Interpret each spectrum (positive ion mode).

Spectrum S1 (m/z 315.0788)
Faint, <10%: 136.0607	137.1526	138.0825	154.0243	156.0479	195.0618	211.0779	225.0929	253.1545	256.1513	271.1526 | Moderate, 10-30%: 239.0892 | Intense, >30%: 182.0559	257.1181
Best ion formula, uncertain: C10H16N2NaO8+. A better scan would help confirm this. Some main peaks are unassigned, so the spectrum may be mixed. Eluted at 221 s.

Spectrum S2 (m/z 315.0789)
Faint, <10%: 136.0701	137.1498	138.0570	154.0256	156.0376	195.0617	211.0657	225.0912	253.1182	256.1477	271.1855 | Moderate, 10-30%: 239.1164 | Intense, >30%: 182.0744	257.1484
Best ion formula, uncertain: C10H16N2NaO8+. A better scan would help confirm this. Some main peaks are unassigned, so the spectrum may be mixed. Eluted at 222 s.

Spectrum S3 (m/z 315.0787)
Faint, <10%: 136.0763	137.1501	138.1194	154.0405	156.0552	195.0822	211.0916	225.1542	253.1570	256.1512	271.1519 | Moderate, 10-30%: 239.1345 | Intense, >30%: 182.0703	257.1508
Best ion formula, uncertain: C10H16N2NaO8+. A better scan would help confirm this. Some main peaks are unassigned, so the spectrum may be mixed. Eluted at 223 s.

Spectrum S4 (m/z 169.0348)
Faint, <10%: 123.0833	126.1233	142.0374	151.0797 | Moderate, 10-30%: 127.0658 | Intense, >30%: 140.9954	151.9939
The ion is C5H5N4O3+. A better scan would help confirm this. Some main peaks are unassigned, so the spectrum may be mixed. Eluted at 223 s.

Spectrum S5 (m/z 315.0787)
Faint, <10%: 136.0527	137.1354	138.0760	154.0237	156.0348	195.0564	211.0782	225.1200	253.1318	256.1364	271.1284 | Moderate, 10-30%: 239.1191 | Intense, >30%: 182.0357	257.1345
Best ion formula, uncertain: C10H16N2NaO8+. A better scan would help confirm this. Some main peaks are unassigned, so the spectrum may be mixed. Eluted at 224 s.

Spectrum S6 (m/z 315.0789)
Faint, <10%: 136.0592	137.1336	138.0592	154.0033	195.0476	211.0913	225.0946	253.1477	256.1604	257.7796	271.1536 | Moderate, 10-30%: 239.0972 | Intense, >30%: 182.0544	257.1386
The ion is C10H16N2NaO8+. A better scan would help confirm this. Some main peaks are unassigned, so the spectrum may be mixed. Eluted at 224 s.

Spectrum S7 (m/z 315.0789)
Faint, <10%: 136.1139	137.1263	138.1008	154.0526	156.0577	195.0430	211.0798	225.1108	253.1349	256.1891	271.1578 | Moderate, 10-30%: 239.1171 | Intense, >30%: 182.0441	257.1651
The ion is C10H16N2NaO8+. A better scan would help confirm this. Some main peaks are unassigned, so the spectrum may be mixed. Eluted at 225 s.

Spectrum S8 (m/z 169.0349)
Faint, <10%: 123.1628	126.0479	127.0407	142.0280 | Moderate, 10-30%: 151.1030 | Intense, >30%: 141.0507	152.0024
The ion is C5H5N4O3+. A better scan would help confirm this. Some main peaks are unassigned, so the spectrum may be mixed. Eluted at 226 s.

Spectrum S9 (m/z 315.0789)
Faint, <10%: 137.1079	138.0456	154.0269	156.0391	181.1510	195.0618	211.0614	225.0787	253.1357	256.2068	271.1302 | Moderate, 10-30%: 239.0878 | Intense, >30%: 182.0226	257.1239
Best ion formula, uncertain: C10H16N2NaO8+. A better scan would help confirm this. Some main peaks are unassigned, so the spectrum may be mixed. Eluted at 226 s.

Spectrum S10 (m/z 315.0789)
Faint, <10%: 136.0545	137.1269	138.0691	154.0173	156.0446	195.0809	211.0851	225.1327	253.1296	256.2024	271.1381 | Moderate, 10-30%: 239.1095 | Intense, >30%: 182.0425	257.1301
Best ion formula, uncertain: C10H16N2NaO8+. Some main peaks are unassigned, so the spectrum may be mixed. Eluted at 227 s.

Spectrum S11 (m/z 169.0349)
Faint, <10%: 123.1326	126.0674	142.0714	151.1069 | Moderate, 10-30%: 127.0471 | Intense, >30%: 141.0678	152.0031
Best ion formula, uncertain: C5H5N4O3+. A better scan would help confirm this. Some main peaks are unassigned, so the spectrum may be mixed. Eluted at 227 s.

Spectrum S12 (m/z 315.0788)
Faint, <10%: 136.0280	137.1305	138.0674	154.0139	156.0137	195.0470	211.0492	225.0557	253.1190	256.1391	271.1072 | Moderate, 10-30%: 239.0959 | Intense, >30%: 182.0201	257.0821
The ion is C10H16N2NaO8+. A better scan would help confirm this. Some main peaks are unassigned, so the spectrum may be mixed. Eluted at 228 s.

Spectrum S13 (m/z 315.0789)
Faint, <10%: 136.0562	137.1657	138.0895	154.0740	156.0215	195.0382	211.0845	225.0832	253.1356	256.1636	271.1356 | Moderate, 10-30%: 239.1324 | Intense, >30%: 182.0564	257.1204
The ion is C10H16N2NaO8+. A better scan would help confirm this. Some main peaks are unassigned, so the spectrum may be mixed. Eluted at 229 s.

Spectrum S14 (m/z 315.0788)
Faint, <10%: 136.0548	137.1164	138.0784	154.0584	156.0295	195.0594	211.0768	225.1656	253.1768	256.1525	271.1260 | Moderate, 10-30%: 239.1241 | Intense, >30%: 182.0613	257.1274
Best ion formula, uncertain: C10H16N2NaO8+. A better scan would help confirm this. Some main peaks are unassigned, so the spectrum may be mixed. Eluted at 230 s.

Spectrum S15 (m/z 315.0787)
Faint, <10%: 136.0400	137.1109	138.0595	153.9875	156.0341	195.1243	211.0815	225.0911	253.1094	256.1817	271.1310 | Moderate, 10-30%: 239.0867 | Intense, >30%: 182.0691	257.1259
Best ion formula, uncertain: C10H16N2NaO8+. A better scan would help confirm this. Some main peaks are unassigned, so the spectrum may be mixed. Eluted at 231 s.

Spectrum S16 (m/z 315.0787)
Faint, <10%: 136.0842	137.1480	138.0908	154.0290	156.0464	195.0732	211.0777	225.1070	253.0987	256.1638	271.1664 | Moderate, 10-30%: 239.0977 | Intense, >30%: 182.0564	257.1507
The ion is C10H16N2NaO8+. A better scan would help confirm this. Some main peaks are unassigned, so the spectrum may be mixed. Eluted at 232 s.

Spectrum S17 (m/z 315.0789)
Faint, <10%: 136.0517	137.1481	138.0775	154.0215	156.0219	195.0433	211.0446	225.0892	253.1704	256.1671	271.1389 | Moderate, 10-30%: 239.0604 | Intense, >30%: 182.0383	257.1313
The ion is C10H16N2NaO8+. A better scan would help confirm this. Some main peaks are unassigned, so the spectrum may be mixed. Eluted at 233 s.

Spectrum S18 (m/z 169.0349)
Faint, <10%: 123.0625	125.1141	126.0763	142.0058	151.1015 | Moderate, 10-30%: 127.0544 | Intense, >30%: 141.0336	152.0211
Best ion formula, uncertain: C5H5N4O3+. A better scan would help confirm this. Some main peaks are unassigned, so the spectrum may be mixed. Eluted at 233 s.

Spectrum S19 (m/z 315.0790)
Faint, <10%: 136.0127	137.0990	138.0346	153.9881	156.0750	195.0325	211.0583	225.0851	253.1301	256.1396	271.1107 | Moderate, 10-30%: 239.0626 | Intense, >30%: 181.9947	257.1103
The ion is C10H16N2NaO8+. A better scan would help confirm this. Some main peaks are unassigned, so the spectrum may be mixed. Eluted at 234 s.

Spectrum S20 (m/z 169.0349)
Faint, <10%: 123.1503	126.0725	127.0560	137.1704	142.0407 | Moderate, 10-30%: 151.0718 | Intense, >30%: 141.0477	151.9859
Best ion formula, uncertain: C5H5N4O3+. A better scan would help confirm this. Some main peaks are unassigned, so the spectrum may be mixed. Eluted at 234 s.

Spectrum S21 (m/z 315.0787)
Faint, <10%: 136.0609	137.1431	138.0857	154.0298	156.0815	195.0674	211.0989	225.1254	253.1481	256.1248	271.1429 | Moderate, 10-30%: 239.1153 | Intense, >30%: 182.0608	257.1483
Best ion formula, uncertain: C10H16N2NaO8+. A better scan would help confirm this. Some main peaks are unassigned, so the spectrum may be mixed. Eluted at 236 s.

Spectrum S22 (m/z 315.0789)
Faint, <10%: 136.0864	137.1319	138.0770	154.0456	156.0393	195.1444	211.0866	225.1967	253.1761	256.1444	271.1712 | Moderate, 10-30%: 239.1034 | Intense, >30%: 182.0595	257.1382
Best ion formula, uncertain: C10H16N2NaO8+. A better scan would help confirm this. Some main peaks are unassigned, so the spectrum may be mixed. Eluted at 237 s.

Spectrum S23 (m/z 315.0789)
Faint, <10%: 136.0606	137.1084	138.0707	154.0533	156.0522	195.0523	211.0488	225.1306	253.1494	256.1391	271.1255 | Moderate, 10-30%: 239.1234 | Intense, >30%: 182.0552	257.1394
The ion is C10H16N2NaO8+. A better scan would help confirm this. Some main peaks are unassigned, so the spectrum may be mixed. Eluted at 238 s.

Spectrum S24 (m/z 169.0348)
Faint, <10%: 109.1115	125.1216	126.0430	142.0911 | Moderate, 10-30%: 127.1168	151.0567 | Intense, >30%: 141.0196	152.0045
The ion is C5H5N4O3+. A better scan would help confirm this. Some main peaks are unassigned, so the spectrum may be mixed. Eluted at 238 s.

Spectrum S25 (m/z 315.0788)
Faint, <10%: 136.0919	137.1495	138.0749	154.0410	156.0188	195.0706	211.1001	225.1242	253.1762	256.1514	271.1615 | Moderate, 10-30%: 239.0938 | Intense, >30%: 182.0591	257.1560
Best ion formula, uncertain: C10H16N2NaO8+. A better scan would help confirm this. Some main peaks are unassigned, so the spectrum may be mixed. Eluted at 239 s.

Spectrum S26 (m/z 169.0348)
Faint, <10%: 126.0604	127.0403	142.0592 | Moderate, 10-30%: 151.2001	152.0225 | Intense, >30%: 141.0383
The ion is C5H5N4O3+. A better scan would help confirm this. Eluted at 239 s.

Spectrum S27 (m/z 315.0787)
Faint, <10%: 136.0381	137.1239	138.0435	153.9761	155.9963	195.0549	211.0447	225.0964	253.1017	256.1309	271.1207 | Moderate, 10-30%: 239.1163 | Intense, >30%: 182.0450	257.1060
Best ion formula, uncertain: C10H16N2NaO8+. A better scan would help confirm this. Some main peaks are unassigned, so the spectrum may be mixed. Eluted at 240 s.

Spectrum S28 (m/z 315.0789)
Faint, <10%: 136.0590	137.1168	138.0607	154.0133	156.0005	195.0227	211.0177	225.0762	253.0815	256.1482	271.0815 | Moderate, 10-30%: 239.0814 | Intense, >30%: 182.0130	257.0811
The ion is C10H16N2NaO8+. A better scan would help confirm this. Some main peaks are unassigned, so the spectrum may be mixed. Eluted at 240 s.

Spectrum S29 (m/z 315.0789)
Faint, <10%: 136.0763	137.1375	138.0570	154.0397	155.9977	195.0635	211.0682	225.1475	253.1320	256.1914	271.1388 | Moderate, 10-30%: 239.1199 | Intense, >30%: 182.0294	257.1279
Best ion formula, uncertain: C10H16N2NaO8+. A better scan would help confirm this. Some main peaks are unassigned, so the spectrum may be mixed. Eluted at 241 s.

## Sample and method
Source: Homo sapiens
Mass spectrometer: LTQ Orbitrap Velos (Thermo Scientific)
Material: maternal plasma
Title: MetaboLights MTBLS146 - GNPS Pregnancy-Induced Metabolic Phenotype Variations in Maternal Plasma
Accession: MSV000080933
